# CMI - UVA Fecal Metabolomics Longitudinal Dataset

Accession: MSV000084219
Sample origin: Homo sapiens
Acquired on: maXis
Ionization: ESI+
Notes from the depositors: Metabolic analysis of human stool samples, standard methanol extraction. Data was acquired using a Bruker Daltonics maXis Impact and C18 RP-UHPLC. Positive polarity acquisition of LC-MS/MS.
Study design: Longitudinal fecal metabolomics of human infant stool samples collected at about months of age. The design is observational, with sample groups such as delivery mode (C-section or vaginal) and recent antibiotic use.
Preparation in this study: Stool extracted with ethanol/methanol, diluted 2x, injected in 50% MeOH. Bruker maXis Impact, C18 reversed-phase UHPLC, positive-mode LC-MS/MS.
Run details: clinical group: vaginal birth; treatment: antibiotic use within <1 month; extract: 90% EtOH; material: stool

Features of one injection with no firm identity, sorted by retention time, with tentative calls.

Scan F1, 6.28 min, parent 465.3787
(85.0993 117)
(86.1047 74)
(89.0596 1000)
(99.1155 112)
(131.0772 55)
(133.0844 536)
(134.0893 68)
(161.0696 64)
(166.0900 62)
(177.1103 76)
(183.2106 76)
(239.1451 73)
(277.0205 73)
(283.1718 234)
Tentative composition C25H53O7+. (p = 0.56).
Annotated peaks: 99.1155 C7H15+ | 183.2106 C13H27+
Ranked candidates for C25H52O7 [M+H]+: CCCCCCCCCCCCCOCCOCCOCCOCCOCCOCCO 32% | other 68%

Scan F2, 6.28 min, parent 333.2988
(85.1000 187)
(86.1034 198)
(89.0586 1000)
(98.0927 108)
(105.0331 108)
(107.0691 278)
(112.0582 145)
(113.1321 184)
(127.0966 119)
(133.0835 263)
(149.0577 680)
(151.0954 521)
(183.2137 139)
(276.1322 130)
The ion is C19H41O4+. This scan alone may not settle the call.

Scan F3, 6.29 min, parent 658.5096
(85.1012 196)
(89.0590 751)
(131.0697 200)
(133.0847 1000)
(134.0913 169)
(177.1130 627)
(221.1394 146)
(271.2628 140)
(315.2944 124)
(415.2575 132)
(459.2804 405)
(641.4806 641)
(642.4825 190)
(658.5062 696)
[M+NH4]+ of C33H68O11; a weak lead is C13-Alcohol-10-ethoxylate, CCCCCCCCCCCCCOCCOCCOCCOCCOCCOCCOCCOCCOCCOCCO or something close to it. Likely class: Organooxygen compounds. (p = 0.51).
Annotated peaks: 85.1012 C6H13+ | 89.0590 C4H9O2+ | 131.0697 C6H11O3+ | 133.0847 C6H13O3+ | 221.1394 C13H19NO2+• | 271.2628 C17H35O2+ | 641.4806 C33H69O11+ loss of NH3 | 658.5062 precursor
Ranked candidates for C33H68O11 [M+NH4]+: C13-Alcohol-10-ethoxylate, CCCCCCCCCCCCCOCCOCCOCCOCCOCCOCCOCCOCCOCCOCCO 40% | CC(C)CCCCCCCCCCOCCOCCOCCOCCOCCOCCOCCOCCOCCOCCO 7% | other 53%

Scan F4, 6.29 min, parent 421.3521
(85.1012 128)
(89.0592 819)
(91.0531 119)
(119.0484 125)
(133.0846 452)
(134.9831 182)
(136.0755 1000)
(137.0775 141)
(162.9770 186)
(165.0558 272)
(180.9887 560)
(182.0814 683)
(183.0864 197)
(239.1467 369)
The ion is C23H49O6+. This scan alone may not settle the call. Some main peaks are unassigned, so the spectrum may be mixed.

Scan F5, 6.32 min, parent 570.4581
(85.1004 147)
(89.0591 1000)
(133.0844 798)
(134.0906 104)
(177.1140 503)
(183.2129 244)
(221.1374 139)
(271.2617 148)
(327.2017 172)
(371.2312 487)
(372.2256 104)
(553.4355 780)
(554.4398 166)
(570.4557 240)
The ion is C29H64NO9+. This scan alone may not settle the call. (p = 0.98).
Annotated peaks: 85.1004 C6H13+ | 89.0591 C4H9O2+ | 133.0844 C6H13O3+ | 177.1140 C11H15NO+• | 221.1374 C10H21O5+ | 271.2617 C17H35O2+ | 570.4557 precursor

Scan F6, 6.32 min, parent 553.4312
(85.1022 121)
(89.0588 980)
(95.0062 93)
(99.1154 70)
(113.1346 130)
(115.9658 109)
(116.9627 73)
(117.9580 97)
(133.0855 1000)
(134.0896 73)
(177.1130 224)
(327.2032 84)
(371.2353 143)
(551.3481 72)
Tentative composition C29H61O9+. This scan alone may not settle the call. (p = 0.80).
Annotated peaks: 89.0588 C4H9O2+ | 133.0855 C6H13O3+

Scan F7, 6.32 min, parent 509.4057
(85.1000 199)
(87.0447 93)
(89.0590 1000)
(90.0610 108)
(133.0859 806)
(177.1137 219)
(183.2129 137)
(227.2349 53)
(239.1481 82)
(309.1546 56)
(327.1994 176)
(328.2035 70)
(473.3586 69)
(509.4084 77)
Ion C27H57O8+, likely [M+H]+ of C27H56O8; structure open. This scan alone may not settle the call. (p = 0.90).
Annotated peaks: 85.1000 C6H13+ | 227.2349 C15H31O+ | 239.1481 C10H23O6+ | 327.1994 C14H31O8+ | 509.4084 precursor
Ranked candidates for C27H56O8 [M+H]+: CCCCCCCCCCCCCOCCOCCOCCOCCOCCOCCOCCO 14% | CCCCCCCCCCCC(C)OCCOCCOCCOCCOCCOCCOCCO (in silico) 6% | CC(C)CCCCCCCCCCOCCOCCOCCOCCOCCOCCOCCO 3% | other 77%

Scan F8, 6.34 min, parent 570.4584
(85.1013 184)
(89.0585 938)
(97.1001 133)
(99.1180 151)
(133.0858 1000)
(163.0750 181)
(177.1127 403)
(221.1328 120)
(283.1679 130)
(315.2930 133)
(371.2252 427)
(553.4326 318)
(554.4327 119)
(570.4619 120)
Ion C29H64NO9+, likely [M+NH4]+ of C29H60O9; structure open. This scan alone may not settle the call. (p = 0.88).
Annotated peaks: 85.1013 C6H13+ | 89.0585 C4H9O2+ | 97.1001 C7H13+ | 133.0858 C6H13O3+ | 163.0750 C10H11O2+ | 371.2252 C16H35O9+
Ranked candidates for C29H60O9 [M+NH4]+: CCCCCCCCCCCCCOCCOCCOCCOCCOCCOCCOCCOCCO 23% | CC(C)CCCCCCCCCCOCCOCCOCCOCCOCCOCCOCCOCCO 8% | other 69%
